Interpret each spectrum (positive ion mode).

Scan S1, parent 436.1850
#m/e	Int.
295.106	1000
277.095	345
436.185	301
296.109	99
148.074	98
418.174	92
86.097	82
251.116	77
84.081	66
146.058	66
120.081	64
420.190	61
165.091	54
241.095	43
Ion formula probably C22H27N3NaO5+. Another ion of the same compound would help confirm this. Retention time: 2.7 min.

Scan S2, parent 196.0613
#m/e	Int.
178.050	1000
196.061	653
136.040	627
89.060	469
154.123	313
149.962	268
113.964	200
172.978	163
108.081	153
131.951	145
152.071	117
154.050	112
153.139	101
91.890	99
Losses from the precursor: H2O to 178.050, C2H2O to 154.050, CO2 to 152.071, C2H4O2 to 136.040. Fragments: 178.050 C9H8NO3+, 136.040 C7H6NO2+, 108.081 C7H10N+. [M+H]+ of C9H9NO4, probably N-Acetyl Mesalazine, CC(=O)Nc1ccc(O)c(C(=O)O)c1. Likely class: Benzene and substituted derivatives. Retention time: 2.7 min.
Structure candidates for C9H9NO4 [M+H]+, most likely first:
0.88 N-Acetyl Mesalazine, CC(=O)Nc1ccc(O)c(C(=O)O)c1
0.12 none of these

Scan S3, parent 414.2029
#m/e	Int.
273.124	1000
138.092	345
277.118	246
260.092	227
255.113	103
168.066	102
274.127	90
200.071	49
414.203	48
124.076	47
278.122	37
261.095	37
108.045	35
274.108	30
Likely formula C22H27N3O5 ([M+H]+, ion C22H28N3O5+). This scan alone may not settle the call. Retention time: 2.7 min.

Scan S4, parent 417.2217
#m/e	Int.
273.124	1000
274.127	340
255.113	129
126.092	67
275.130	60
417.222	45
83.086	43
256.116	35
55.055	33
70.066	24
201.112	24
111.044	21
Small ions: 126.092 C7H12NO+. Formula candidates: C23H33N2O3S+ 0.20. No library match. Retention time: 2.7 min.

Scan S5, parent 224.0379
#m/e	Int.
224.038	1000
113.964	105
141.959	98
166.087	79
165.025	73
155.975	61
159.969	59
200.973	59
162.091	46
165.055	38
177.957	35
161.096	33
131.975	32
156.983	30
Losses from the precursor: C5H8 to 155.975. Formula: undetermined. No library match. Retention time: 2.7 min.

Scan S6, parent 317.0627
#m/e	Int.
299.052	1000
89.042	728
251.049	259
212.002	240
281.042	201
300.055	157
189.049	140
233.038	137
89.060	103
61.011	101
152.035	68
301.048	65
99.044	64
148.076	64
Losses from the precursor: H2O to 299.052, 2 H2O to 281.042. Ion formula probably C12H17N2O4S2+. Retention time: 2.7 min.

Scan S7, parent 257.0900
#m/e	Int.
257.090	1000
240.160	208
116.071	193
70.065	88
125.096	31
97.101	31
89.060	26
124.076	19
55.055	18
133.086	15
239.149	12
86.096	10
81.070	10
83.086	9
Ion formula C12H14N2NaO3+; adduct and structure open. Another ion of the same compound would help confirm this. Retention time: 2.8 min.

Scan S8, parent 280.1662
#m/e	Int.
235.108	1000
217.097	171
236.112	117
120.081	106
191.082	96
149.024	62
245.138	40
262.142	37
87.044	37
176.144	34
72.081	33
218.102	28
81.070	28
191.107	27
Losses from the precursor: C2H7N to 235.108. Likely formula C14H18N2O3 ([M+NH4]+, ion C14H22N3O3+). Retention time: 2.8 min.

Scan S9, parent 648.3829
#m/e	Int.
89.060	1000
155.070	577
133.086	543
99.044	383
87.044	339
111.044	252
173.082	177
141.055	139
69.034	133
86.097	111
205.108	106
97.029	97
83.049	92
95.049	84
Likely formula C28H54O15 ([M+NH4]+, ion C28H58NO15+). This scan alone may not settle the call. Retention time: 2.8 min.

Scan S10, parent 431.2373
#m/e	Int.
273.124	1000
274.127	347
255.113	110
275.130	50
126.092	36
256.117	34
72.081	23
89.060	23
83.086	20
Ion formula probably C23H32N3O5+. The selected precursor is its M+1 isotope peak. Retention time: 2.8 min.

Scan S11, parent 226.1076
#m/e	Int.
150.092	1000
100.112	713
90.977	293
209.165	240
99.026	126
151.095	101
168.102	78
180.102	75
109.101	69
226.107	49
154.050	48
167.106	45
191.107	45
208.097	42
Assigned ions: 168.102 C9H14NO2+, 150.092 C9H12NO+. Likely formula C11H15NO4 ([M+H]+, ion C11H16NO4+). Retention time: 2.8 min.

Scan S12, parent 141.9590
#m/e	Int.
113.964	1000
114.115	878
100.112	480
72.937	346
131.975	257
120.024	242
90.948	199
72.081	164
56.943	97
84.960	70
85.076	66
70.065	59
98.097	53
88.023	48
Likely inorganic or metal-containing ion. Retention time: 2.8 min.

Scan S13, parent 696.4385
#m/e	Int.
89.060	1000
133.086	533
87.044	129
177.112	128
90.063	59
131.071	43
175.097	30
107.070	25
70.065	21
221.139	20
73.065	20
Main product ions: 133.086 C6H13O3+, 89.060 C4H9O2+, 87.044 C4H7O2+. [M+NH4]+ of C30H62O16, probably HO-PEG15-OH, OCCOCCOCCOCCOCCOCCOCCOCCOCCOCCOCCOCCOCCOCCOCCO. Likely class: Organooxygen compounds. Retention time: 2.9 min.
Structure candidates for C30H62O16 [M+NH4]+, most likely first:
0.88 HO-PEG15-OH, OCCOCCOCCOCCOCCOCCOCCOCCOCCOCCOCCOCCOCCOCCOCCO
0.12 none of these

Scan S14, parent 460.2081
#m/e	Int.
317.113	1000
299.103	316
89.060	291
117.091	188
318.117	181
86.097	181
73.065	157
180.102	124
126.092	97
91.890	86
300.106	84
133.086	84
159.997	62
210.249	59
Ion formula probably C23H30N3O7+. This scan alone may not settle the call. Retention time: 2.9 min.

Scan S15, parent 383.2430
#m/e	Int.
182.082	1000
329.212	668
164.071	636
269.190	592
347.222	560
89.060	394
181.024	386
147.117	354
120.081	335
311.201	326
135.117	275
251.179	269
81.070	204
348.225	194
Losses from the precursor: 2 H2O to 347.222, 3 H2O to 329.212. Small ions: 147.117 C11H15+, 135.117 C10H15+, 120.081 C8H10N+, 89.060 C4H9O2+, 81.070 C6H9+. Often a marker: 120.081 (phenylalanine immonium), 89.060 (polyethylene glycol unit); isomers are possible. Formula: undetermined. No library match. Retention time: 2.9 min.

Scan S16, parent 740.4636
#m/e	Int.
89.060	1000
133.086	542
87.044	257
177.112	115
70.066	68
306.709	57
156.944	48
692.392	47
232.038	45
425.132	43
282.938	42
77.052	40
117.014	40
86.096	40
Main product ions: 177.112 C8H17O4+, 133.086 C6H13O3+, 89.060 C4H9O2+, 87.044 C4H7O2+. [M+NH4]+ of C32H66O17, probably HO-PEG16-OH, OCCOCCOCCOCCOCCOCCOCCOCCOCCOCCOCCOCCOCCOCCOCCOCCO. Likely class: Organooxygen compounds. Retention time: 2.9 min.
Structure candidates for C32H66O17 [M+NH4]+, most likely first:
0.81 HO-PEG16-OH, OCCOCCOCCOCCOCCOCCOCCOCCOCCOCCOCCOCCOCCOCCOCCOCCO
0.19 none of these

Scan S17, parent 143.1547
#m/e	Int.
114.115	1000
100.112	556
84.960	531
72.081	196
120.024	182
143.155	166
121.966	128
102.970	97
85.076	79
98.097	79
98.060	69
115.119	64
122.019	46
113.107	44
Peaks explained: 113.107 C6H13N2+, 100.112 C6H14N+, 98.097 C6H12N+, 85.076 C4H9N2+, 72.081 C4H10N+. Likely formula C8H18N2 ([M+H]+, ion C8H19N2+). Retention time: 3.0 min.

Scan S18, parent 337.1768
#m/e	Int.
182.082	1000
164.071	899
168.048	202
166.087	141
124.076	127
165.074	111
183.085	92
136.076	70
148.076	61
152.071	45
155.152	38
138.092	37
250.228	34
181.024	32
Likely formula C17H24N2O5 ([M+H]+, ion C17H25N2O5+). This scan alone may not settle the call. Retention time: 3.0 min.

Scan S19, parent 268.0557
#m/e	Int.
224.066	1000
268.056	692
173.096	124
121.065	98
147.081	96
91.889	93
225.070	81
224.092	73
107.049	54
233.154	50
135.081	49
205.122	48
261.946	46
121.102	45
Losses from the precursor: CO2 to 224.066. Formula candidates: C10H13ClF2NO3+ 0.27. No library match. Retention time: 3.0 min.

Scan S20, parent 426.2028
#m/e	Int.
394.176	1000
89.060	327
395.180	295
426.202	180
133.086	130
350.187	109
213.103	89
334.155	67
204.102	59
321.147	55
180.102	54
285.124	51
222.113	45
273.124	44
Losses from the precursor: CH4O to 394.176. Likely formula C23H27N3O5 ([M+H]+, ion C23H28N3O5+). Likely class: Tetrapyrroles and derivatives. Retention time: 3.0 min.

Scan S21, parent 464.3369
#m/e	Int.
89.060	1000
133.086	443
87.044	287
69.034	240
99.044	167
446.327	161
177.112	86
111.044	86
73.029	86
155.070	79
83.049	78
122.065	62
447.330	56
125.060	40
Losses from the precursor: H2O to 446.327. Peaks explained: 99.044 C5H7O2+, 87.044 C4H7O2+, 69.034 C4H5O+. Ion formula probably C27H46NO5+. Retention time: 3.0 min.

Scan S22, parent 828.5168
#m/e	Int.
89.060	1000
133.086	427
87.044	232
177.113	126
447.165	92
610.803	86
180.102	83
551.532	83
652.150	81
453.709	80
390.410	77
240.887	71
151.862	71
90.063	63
Peaks explained: 133.086 C6H13O3+, 89.060 C4H9O2+. [M+NH4]+ of C36H74O19; best candidate, uncertain: OCCOCCOCCOCCOCCOCCOCCOCCOCCOCCOCCOCCOCCOCCOCCOCCOCCOCCO. Likely class: Organooxygen compounds. Retention time: 3.0 min.
Structure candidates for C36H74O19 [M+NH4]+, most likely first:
0.66 OCCOCCOCCOCCOCCOCCOCCOCCOCCOCCOCCOCCOCCOCCOCCOCCOCCOCCO
0.34 none of these

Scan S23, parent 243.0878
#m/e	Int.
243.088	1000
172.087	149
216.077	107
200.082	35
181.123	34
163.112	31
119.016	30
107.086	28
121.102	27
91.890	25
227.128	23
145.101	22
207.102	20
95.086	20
Losses from the precursor: HCN to 216.077, HNCO to 200.082. Peaks explained: 216.077 C11H10N3O2+, 200.082 C11H10N3O+, 172.087 C10H10N3+. [M+H]+ of C12H10N4O2; best candidate, uncertain: lumichrome, Cc1cc2nc3[nH]c(=O)[nH]c(=O)c3nc2cc1C. Likely class: Pteridines and derivatives. Retention time: 3.0 min.
Structure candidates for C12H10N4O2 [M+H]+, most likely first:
0.56 lumichrome, Cc1cc2nc3[nH]c(=O)[nH]c(=O)c3nc2cc1C
0.44 none of these

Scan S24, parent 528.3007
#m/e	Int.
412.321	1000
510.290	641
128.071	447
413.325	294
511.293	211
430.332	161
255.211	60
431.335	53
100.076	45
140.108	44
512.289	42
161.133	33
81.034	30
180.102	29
Losses from the precursor: H2O to 510.290. Likely formula C27H45NO7S ([M+H]+, ion C27H46NO7S+). Retention time: 3.0 min.

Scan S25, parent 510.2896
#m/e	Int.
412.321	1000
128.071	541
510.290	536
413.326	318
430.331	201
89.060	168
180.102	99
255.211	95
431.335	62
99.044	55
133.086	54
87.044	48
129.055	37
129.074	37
Ion formula probably C27H44NO6S+. Retention time: 3.0 min.

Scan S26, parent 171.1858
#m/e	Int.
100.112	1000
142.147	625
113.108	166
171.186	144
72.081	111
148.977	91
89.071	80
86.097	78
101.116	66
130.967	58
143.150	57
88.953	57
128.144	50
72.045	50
Assigned ions: 113.108 C6H13N2+, 100.112 C6H14N+, 86.097 C5H12N+, 72.081 C4H10N+. Likely formula C10H22N2 ([M+H]+, ion C10H23N2+). Retention time: 3.0 min.
Structure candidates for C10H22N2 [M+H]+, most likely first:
0.17 N,N,N',N'-tetraethylethene-1,2-diamine, CCN(C=CN(CC)CC)CC
0.83 none of these

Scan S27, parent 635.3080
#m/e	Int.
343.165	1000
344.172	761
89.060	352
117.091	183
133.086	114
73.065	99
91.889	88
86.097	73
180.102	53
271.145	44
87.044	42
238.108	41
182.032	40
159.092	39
Small ions: 133.086 C6H13O3+, 117.091 C6H13O2+, 89.060 C4H9O2+, 86.097 C5H12N+, 73.065 C4H9O+. Often a marker: 89.060 (polyethylene glycol unit); isomers are possible. Formula: undetermined. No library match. Retention time: 3.1 min.

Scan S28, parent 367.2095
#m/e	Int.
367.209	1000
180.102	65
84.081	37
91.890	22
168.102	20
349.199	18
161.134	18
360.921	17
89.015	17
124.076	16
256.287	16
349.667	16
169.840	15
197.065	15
Losses from the precursor: H2O to 349.199. Small ions: 124.076 C7H10NO+, 84.081 C5H10N+. Often a marker: 84.081 (lysine or pipecolate immonium); isomers are possible. Formula: undetermined. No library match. Retention time: 3.2 min.

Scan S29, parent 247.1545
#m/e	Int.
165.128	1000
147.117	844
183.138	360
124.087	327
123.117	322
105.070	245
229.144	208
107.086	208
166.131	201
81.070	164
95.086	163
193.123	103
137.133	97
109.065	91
Losses from the precursor: H2O to 229.144, 3 H2O to 193.123, CH2O2 + H2O to 183.138. Assigned ions: 229.144 C12H21O4+, 183.138 C11H19O2+, 165.128 C11H17O+, 147.117 C11H15+, 123.117 C9H15+, 105.070 C8H9+. Tentatively 5-hydroxydodecanedioic acid, O=C(O)CCCCCCC(O)CCCC(=O)O or a related isomer (C12H22O5, [M+H]+). Retention time: 3.2 min.
Structure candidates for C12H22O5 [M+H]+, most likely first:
0.10 3-hydroxydodecanedioic acid, O=C(O)CCCCCCCCC(O)CC(=O)O
0.04 5-hydroxydodecanedioic acid, O=C(O)CCCCCCC(O)CCCC(=O)O
0.04 2-hydroxydodecanedioic acid, O=C(O)CCCCCCCCCC(O)C(=O)O
0.82 none of these

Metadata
Species: Homo sapiens
MS platform: Q Exactive
Preparation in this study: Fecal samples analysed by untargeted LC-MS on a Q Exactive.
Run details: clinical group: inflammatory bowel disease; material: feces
Project: IBD Stool Samples Metabolomics
